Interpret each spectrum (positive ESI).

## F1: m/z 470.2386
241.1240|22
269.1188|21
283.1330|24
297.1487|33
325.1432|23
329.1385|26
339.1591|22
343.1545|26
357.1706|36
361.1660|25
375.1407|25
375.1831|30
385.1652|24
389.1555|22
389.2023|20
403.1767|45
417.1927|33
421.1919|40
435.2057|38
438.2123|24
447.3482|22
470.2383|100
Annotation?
The ion is C23H36NO9+. RT 441 s.

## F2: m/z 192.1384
91.0543|3
100.0758|15 <C5H10NO+ loss of C7H8>
119.0493|72 <C8H7O+ loss of C4H11N>
192.1385|100 <C12H18NO+ (precursor)>
Annotation?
Tentatively DEET, CCN(CC)C(=O)c1cccc(C)c1 (C12H17NO, [M+H]+). Likely class: Benzene and substituted derivatives. RT 443 s.
Structure candidates for C12H17NO [M+H]+, most likely first: 69% DEET, CCN(CC)C(=O)c1cccc(C)c1 | 31% other

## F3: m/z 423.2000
107.0858|22 <C8H11+>
109.0651|20 <C7H9O+>
119.0855|20 <C9H11+>
135.0810|23 <C9H11O+>
145.1014|23 <C11H13+>
215.1067|20 <C14H15O2+>
225.1289|24
229.1227|20 <C15H17O2+ loss of C7H14O6>
257.1549|22 <C17H21O2+ loss of C5H10O6>
267.1384|23
271.1330|23 <C17H19O3+ loss of C5H12O5>
285.1122|21
285.1484|31 <C18H21O3+ loss of C4H10O5>
295.1321|19 <C19H19O3+ loss of C3H12O5>
313.1432|29 <C19H21O4+ loss of C3H10O4>
327.1590|37 <C20H23O4+ loss of C2H8O4>
331.1535|19 <C19H23O5+ loss of C3H8O3>
345.1703|28 <C20H25O5+ loss of C2H6O3>
355.1543|19 <C21H23O5+ loss of CH8O3>
373.1670|27
405.1953|25
423.2024|100 <C22H31O8+ (precursor)>
Which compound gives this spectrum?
Likely formula C22H30O8 ([M+H]+, ion C22H31O8+). This scan alone may not settle the call. RT 441 s.

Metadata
Source given for the study: Coral reef
Study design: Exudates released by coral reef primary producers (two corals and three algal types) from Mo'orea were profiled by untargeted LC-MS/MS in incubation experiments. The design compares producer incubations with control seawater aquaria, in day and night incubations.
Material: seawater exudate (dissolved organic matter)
Setting: coral reef, Mo'orea (mesocosm incubation)
Project: IIN - Coral Reef Metabolites Moorea
Repository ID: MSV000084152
